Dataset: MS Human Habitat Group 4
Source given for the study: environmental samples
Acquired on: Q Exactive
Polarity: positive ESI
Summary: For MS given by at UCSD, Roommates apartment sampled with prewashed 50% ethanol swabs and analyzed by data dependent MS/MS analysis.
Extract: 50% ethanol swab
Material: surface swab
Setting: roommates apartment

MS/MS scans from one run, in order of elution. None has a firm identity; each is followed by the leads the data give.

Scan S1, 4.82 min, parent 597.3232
79.0547 | 11 C6H7+
81.0703 | 8
83.0860 | 17 C6H11+
95.0860 | 9 C7H11+
97.1015 | 58 C7H13+
107.0857 | 21 C8H11+
125.0961 | 79 C8H13O+
153.0906 | 9 C9H13O2+
171.1016 | 17 C9H15O3+
183.0990 | 53 C8H16NaO3+
189.1117 | 47 C9H17O4+
211.0938 | 125 C9H16NaO4+
212.0972 | 14
227.1273 | 91 C12H19O4+
228.1306 | 13
249.1092 | 20 C12H18NaO4+
387.2366 | 18 C18H36NaO7+
409.2190 | 210 C20H34NaO7+ loss of C9H16O4
410.2219 | 53
437.2137 | 80 C21H34NaO8+ loss of C8H16O3
438.2167 | 21
597.3237 | 1000 C29H50NaO11+ precursor
Annotation: Best ion formula, uncertain: C29H50NaO11+.

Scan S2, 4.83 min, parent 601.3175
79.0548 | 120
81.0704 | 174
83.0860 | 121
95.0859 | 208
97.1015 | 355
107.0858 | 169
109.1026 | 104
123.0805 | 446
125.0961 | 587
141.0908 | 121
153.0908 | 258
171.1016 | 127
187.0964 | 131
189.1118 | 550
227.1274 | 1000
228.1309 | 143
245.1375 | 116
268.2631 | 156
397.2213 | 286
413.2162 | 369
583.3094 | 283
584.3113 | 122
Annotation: Losses from the precursor: H2O to 583.3094. Fragments with one fitting formula: 171.1016 C9H15O3+, 125.0961 C8H13O+, 123.0805 C8H11O+, 107.0858 C8H11+, 97.1015 C7H13+, 95.0859 C7H11+, 83.0860 C6H11+, 81.0704 C6H9+, 79.0548 C6H7+.

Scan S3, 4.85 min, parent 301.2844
240.2317 | 1000 C15H30NO+ loss of C2H7NO
241.2350 | 203
301.2845 | 116 C17H37N2O2+ precursor
Annotation: Likely lauramidopropyl dimethylamine oxide, CCCCCCCCCCCC(=O)NCCC[N+](C)(C)[O-] or a close isomer (C17H36N2O2, [M+H]+). Likely class: Fatty Acyls. (p = 0.76).
Chance of each structure for C17H36N2O2 [M+H]+: lauramidopropyl dimethylamine oxide, CCCCCCCCCCCC(=O)NCCC[N+](C)(C)[O-] 0.76; something else 0.24

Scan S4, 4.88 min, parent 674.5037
81.0704 | 127 C6H9+
83.0860 | 109 C6H11+
89.0602 | 141 C4H9O2+
97.1016 | 246 C7H13+
107.0858 | 163 C8H11+
115.0755 | 239 C6H11O2+
117.0912 | 1000 C6H13O2+
118.0876 | 117
121.1014 | 123 C9H13+
125.0962 | 389 C8H13O+
153.0908 | 130 C9H13O2+
163.1117 | 116 C11H15O+
175.1328 | 426 C9H19O3+
189.1120 | 421 C9H17O4+
227.1274 | 889 C12H19O4+
233.1743 | 144 C12H25O4+
245.1377 | 235
397.2218 | 141
415.2320 | 153
453.2468 | 142
471.2593 | 239
623.3404 | 137
Annotation: Likely PPG (11), CC(O)COC(C)COC(C)COC(C)COC(C)COC(C)COC(C)COC(C)COC(C)COC(C)COC(C)CO or a close isomer (C33H68O12, [M+NH4]+). Likely class: Organooxygen compounds. A better scan would help confirm this. (p = 0.72).
Chance of each structure for C33H68O12 [M+NH4]+: PPG (11), CC(O)COC(C)COC(C)COC(C)COC(C)COC(C)COC(C)COC(C)COC(C)COC(C)COC(C)CO 0.37; something else 0.63

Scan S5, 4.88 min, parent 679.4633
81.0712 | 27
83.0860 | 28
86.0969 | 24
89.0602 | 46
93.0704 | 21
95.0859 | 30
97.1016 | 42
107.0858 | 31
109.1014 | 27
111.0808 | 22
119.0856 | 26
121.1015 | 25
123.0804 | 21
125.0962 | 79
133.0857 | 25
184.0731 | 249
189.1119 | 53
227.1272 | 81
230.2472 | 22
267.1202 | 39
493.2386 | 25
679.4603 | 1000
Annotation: Fragments with one fitting formula: 125.0962 C8H13O+, 123.0804 C8H11O+, 121.1015 C9H13+, 119.0856 C9H11+, 111.0808 C7H11O+, 109.1014 C8H13+, 107.0858 C8H11+, 97.1016 C7H13+, 95.0859 C7H11+, 93.0704 C7H9+, 89.0602 C4H9O2+, 86.0969 C5H12N+, 83.0860 C6H11+. Commonly read as 89.0602 (polyethylene glycol unit), though other structures fit.

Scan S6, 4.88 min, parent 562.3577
81.0704 | 179 C6H9+
83.0860 | 336 C6H11+
95.0859 | 723 C7H11+
97.1015 | 621 C7H13+
107.0858 | 239 C8H11+
109.1014 | 251 C8H13+
125.0962 | 1000 C8H13O+
143.1065 | 169 C8H15O2+
153.0909 | 159 C9H13O2+
171.1015 | 159 C9H15O3+
175.0964 | 222 C8H15O4+
189.1119 | 843 C9H17O4+
213.1116 | 182 C11H17O4+
227.1274 | 781 C12H19O4+
245.1375 | 207
355.2112 | 194 C19H31O6+
357.2269 | 212 C19H33O6+
369.2266 | 427 C20H33O6+ loss of C8H19NO4
385.2214 | 526 C20H33O7+ loss of C8H19NO3
387.2372 | 265 C20H35O7+ loss of C8H17NO3
527.3207 | 508 C28H47O9+ loss of H2O + NH3
528.3248 | 198
Annotation: Best ion formula, uncertain: C28H52NO10+.

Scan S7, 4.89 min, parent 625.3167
81.0704 | 23 C6H9+
83.0860 | 23 C6H11+
87.0445 | 20 C4H7O2+
89.0601 | 17 C4H9O2+
93.0702 | 16 C7H9+
95.0859 | 22 C7H11+
97.1015 | 66 C7H13+
101.0599 | 19 C5H9O2+
107.0856 | 32 C8H11+
109.1013 | 23 C8H13+
123.0805 | 17 C8H11O+
125.0961 | 118 C8H13O+
153.0907 | 21 C9H13O2+
171.1017 | 22 C9H15O3+
189.1119 | 91 C9H17O4+
211.0938 | 268 C9H16NaO4+
212.0971 | 30
227.1273 | 154 C12H19O4+
228.1308 | 21
437.2137 | 292 C21H34NaO8+ loss of C9H16O4
438.2169 | 79
625.3182 | 1000 C30H50NaO12+ precursor
Annotation: Best ion formula, uncertain: C30H50NaO12+.

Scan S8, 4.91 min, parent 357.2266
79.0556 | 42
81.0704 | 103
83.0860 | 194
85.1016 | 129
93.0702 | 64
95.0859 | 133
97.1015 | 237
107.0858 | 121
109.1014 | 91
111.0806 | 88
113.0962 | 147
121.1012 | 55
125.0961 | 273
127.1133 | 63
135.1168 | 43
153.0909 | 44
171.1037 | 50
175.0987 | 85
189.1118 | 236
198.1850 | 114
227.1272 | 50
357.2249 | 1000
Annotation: Fragments with one fitting formula: 135.1168 C10H15+, 125.0961 C8H13O+, 121.1012 C9H13+, 113.0962 C7H13O+, 111.0806 C7H11O+, 109.1014 C8H13+, 107.0858 C8H11+, 97.1015 C7H13+, 95.0859 C7H11+, 93.0702 C7H9+, 85.1016 C6H13+, 83.0860 C6H11+, 81.0704 C6H9+.

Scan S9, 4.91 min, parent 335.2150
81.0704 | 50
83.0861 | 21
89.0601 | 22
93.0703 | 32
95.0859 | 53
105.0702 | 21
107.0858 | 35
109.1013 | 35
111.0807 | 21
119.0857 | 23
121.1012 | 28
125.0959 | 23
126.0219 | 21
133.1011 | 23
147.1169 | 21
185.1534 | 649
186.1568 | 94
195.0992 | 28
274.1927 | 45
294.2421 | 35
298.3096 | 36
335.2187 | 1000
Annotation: Fragments with one fitting formula: 109.1013 C8H13+, 107.0858 C8H11+, 95.0859 C7H11+, 81.0704 C6H9+.

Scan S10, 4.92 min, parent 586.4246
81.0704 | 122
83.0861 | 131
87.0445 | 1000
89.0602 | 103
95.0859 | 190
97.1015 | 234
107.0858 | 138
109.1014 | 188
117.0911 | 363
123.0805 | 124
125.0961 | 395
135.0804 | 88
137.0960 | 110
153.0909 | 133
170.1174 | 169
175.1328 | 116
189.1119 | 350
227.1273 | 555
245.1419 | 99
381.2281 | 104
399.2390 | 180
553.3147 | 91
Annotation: Fragments with one fitting formula: 137.0960 C9H13O+, 135.0804 C9H11O+, 125.0961 C8H13O+, 123.0805 C8H11O+, 117.0911 C6H13O2+, 109.1014 C8H13+, 107.0858 C8H11+, 97.1015 C7H13+, 95.0859 C7H11+, 89.0602 C4H9O2+, 87.0445 C4H7O2+, 83.0861 C6H11+, 81.0704 C6H9+.

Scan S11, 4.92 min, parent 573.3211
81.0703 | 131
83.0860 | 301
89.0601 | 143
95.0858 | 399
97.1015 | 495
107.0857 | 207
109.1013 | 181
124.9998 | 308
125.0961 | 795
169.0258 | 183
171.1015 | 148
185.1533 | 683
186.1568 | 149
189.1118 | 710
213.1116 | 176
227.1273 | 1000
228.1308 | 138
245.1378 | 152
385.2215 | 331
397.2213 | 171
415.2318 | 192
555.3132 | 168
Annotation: Losses from the precursor: H2O to 555.3132. Fragments with one fitting formula: 125.0961 C8H13O+, 109.1013 C8H13+, 107.0857 C8H11+, 97.1015 C7H13+, 95.0858 C7H11+, 89.0601 C4H9O2+, 83.0860 C6H11+, 81.0703 C6H9+. Ranked ion formulas (unconfirmed): C31H50NaO6S+ 0.38.

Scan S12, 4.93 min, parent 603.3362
81.0704 | 82 C6H9+
83.0860 | 127 C6H11+
97.1015 | 415 C7H13+
101.0600 | 130 C5H9O2+
107.0857 | 147 C8H11+
109.1014 | 87 C8H13+
125.0961 | 649 C8H13O+
153.0908 | 249 C9H13O2+
171.1015 | 145 C9H15O3+
189.1119 | 650 C9H17O4+
227.1274 | 1000 C12H19O4+
228.1308 | 141
245.1378 | 142 C12H21O5+
379.2109 | 93 C21H31O6+
397.2215 | 436 C21H33O7+
398.2247 | 105
399.2379 | 100 C21H35O7+
415.2321 | 404 C21H35O8+ loss of C9H16O4
416.2351 | 98
549.3047 | 89 C30H45O9+ loss of 3 H2O
567.3151 | 129 C30H47O10+ loss of 2 H2O
585.3244 | 98
Annotation: Best ion formula, uncertain: C30H51O12+.

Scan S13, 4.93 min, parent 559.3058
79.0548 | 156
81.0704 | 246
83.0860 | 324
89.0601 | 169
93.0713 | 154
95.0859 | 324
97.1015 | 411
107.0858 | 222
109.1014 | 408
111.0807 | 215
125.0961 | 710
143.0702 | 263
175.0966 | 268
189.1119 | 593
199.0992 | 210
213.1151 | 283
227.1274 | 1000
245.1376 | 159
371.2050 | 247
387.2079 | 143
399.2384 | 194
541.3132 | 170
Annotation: Fragments with one fitting formula: 143.0702 C7H11O3+, 125.0961 C8H13O+, 111.0807 C7H11O+, 109.1014 C8H13+, 107.0858 C8H11+, 97.1015 C7H13+, 95.0859 C7H11+, 89.0601 C4H9O2+, 83.0860 C6H11+, 81.0704 C6H9+, 79.0548 C6H7+. Commonly read as 89.0601 (polyethylene glycol unit), though other structures fit.

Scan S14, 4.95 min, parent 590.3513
83.0860 | 167 C6H11+
95.0859 | 276 C7H11+
97.1015 | 365 C7H13+
107.0857 | 117 C8H11+
109.1013 | 113 C8H13+
125.0961 | 563 C8H13O+
171.1014 | 142 C9H15O3+
175.0964 | 105 C8H15O4+
189.1119 | 622 C9H17O4+
213.1116 | 177 C11H17O4+
227.1274 | 1000 C12H19O4+
228.1308 | 160
245.1378 | 107 C12H21O5+
367.2108 | 120 C20H31O6+
385.2213 | 407 C20H33O7+
386.2249 | 114
397.2215 | 190 C21H33O7+ loss of C8H19NO4
399.2369 | 95 C21H35O7+ loss of C8H17NO4
415.2316 | 195 C21H35O8+ loss of C8H17NO3
537.3037 | 107
555.3154 | 245 C29H47O10+ loss of H2O + NH3
556.3188 | 109
Annotation: Best ion formula, uncertain: C29H52NO11+.

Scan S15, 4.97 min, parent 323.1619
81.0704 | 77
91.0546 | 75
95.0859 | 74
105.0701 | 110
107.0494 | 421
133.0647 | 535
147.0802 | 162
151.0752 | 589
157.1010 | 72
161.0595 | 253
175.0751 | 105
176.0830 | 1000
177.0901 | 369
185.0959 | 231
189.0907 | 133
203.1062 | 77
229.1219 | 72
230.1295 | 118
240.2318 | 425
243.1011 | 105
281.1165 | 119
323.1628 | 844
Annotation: Losses from the precursor: C3H6 to 281.1165. Fragments with one fitting formula: 157.1010 C12H13+, 107.0494 C7H7O+, 105.0701 C8H9+, 95.0859 C7H11+, 91.0546 C7H7+, 81.0704 C6H9+.

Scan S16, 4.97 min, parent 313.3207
95.0858 | 36
268.2630 | 1000 C17H34NO+ loss of C2H7N
269.2662 | 227
313.3207 | 605 C19H41N2O+ precursor
Annotation: Likely N-[3-(dimethylamino)propyl]tetradecanamide, CCCCCCCCCCCCCC(=O)NCCCN(C)C or a close isomer (C19H40N2O, [M+H]+). Likely class: Fatty Acyls. (p = 0.80).
Chance of each structure for C19H40N2O [M+H]+: N-[3-(dimethylamino)propyl]tetradecanamide, CCCCCCCCCCCCCC(=O)NCCCN(C)C 0.80; something else 0.20

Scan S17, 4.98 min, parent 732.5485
87.0445 | 46 C4H7O2+
89.0602 | 31
99.0807 | 62 C6H11O+
101.0963 | 46 C6H13O+
115.0755 | 156 C6H11O2+
117.0911 | 1000 C6H13O2+
118.0944 | 62
125.0961 | 36
175.1327 | 404 C9H19O3+
176.1361 | 38
227.1271 | 41 C12H19O4+
233.1743 | 139 C12H25O4+
291.2166 | 33
447.3465 | 70
Annotation: Tentatively PPG (12), CC(O)COC(C)COC(C)COC(C)COC(C)COC(C)COC(C)COC(C)COC(C)COC(C)COC(C)COC(C)CO (C36H74O13, [M+NH4]+). Likely class: Organooxygen compounds. (p = 0.70).
Chance of each structure for C36H74O13 [M+NH4]+: PPG (12), CC(O)COC(C)COC(C)COC(C)COC(C)COC(C)COC(C)COC(C)COC(C)COC(C)COC(C)COC(C)CO 0.70; OCCCOCCCOCCCOCCCOCCCOCCCOCCCOCCCOCCCOCCCOCCCOCCCO 0.05; something else 0.25

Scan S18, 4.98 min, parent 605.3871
81.0704 | 26 C6H9+
83.0860 | 39 C6H11+
89.0601 | 24 C4H9O2+
93.0703 | 20 C7H9+
95.0859 | 30 C7H11+
97.1015 | 66 C7H13+
107.0858 | 35 C8H11+
109.1013 | 44 C8H13+
111.0806 | 21 C7H11O+
125.0960 | 108 C8H13O+
171.1013 | 26 C9H15O3+
189.1119 | 94 C9H17O4+
213.1113 | 31
227.1273 | 151 C12H19O4+
228.1307 | 29
245.1375 | 26
397.2285 | 24
399.2383 | 28
415.2397 | 25
545.3637 | 29
553.3388 | 20
605.3868 | 1000 C29H58NaO11+ precursor
Annotation: Best ion formula, uncertain: C29H58NaO11+. This ion alone may not settle the call. (p = 0.64)

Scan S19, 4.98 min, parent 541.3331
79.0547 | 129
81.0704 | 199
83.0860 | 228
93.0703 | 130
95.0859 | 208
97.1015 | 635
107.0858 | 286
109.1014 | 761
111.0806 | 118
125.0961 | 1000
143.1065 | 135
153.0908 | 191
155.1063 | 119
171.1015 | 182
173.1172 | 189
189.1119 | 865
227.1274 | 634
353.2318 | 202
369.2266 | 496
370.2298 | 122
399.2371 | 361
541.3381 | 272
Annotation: Fragments with one fitting formula: 173.1172 C9H17O3+, 125.0961 C8H13O+, 111.0806 C7H11O+, 109.1014 C8H13+, 107.0858 C8H11+, 97.1015 C7H13+, 95.0859 C7H11+, 93.0703 C7H9+, 83.0860 C6H11+, 81.0704 C6H9+, 79.0547 C6H7+. Ranked ion formulas (unconfirmed): C27H50NaO9+ 0.30.

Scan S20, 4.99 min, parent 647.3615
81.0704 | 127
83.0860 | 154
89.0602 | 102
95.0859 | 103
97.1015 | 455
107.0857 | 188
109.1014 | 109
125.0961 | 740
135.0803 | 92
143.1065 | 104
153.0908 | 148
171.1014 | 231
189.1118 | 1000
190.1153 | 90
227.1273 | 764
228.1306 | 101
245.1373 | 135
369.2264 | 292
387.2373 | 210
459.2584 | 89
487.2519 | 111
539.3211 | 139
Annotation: Fragments with one fitting formula: 143.1065 C8H15O2+, 135.0803 C9H11O+, 125.0961 C8H13O+, 109.1014 C8H13+, 107.0857 C8H11+, 97.1015 C7H13+, 95.0859 C7H11+, 89.0602 C4H9O2+, 83.0860 C6H11+, 81.0704 C6H9+.

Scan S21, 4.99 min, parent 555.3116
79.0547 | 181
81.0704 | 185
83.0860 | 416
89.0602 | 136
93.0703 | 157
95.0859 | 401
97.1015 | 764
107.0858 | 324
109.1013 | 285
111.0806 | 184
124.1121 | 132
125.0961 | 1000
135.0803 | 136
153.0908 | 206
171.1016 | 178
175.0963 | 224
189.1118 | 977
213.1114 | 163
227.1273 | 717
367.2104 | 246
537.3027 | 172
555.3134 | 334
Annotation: Losses from the precursor: H2O to 537.3027. Fragments with one fitting formula: 171.1016 C9H15O3+, 135.0803 C9H11O+, 125.0961 C8H13O+, 124.1121 C8H14N+, 111.0806 C7H11O+, 109.1013 C8H13+, 107.0858 C8H11+, 97.1015 C7H13+, 95.0859 C7H11+, 93.0703 C7H9+, 89.0602 C4H9O2+, 83.0860 C6H11+, 81.0704 C6H9+, 79.0547 C6H7+.

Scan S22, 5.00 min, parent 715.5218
81.0704 | 65 C6H9+
83.0861 | 57 C6H11+
87.0445 | 90 C4H7O2+
89.0601 | 128 C4H9O2+
93.0713 | 49
95.0859 | 74 C7H11+
97.0651 | 69 C6H9O+
97.1015 | 81 C7H13+
99.0808 | 84 C6H11O+
101.0965 | 45 C6H13O+
107.0858 | 75 C8H11+
109.1014 | 68 C8H13+
115.0755 | 225 C6H11O2+
117.0912 | 1000 C6H13O2+
118.0958 | 69
125.0961 | 115 C8H13O+
133.0859 | 83 C6H13O3+
175.1328 | 327 C9H19O3+
189.1119 | 103 C9H17O4+
227.1272 | 147 C12H19O4+
233.1783 | 87
447.3458 | 114
Annotation: Tentatively PPG (12), CC(O)COC(C)COC(C)COC(C)COC(C)COC(C)COC(C)COC(C)COC(C)COC(C)COC(C)COC(C)CO (C36H74O13, [M+H]+). A better scan would help confirm this. (p = 0.56).
Chance of each structure for C36H74O13 [M+H]+: PPG (12), CC(O)COC(C)COC(C)COC(C)COC(C)COC(C)COC(C)COC(C)COC(C)COC(C)COC(C)COC(C)CO 0.56; something else 0.44
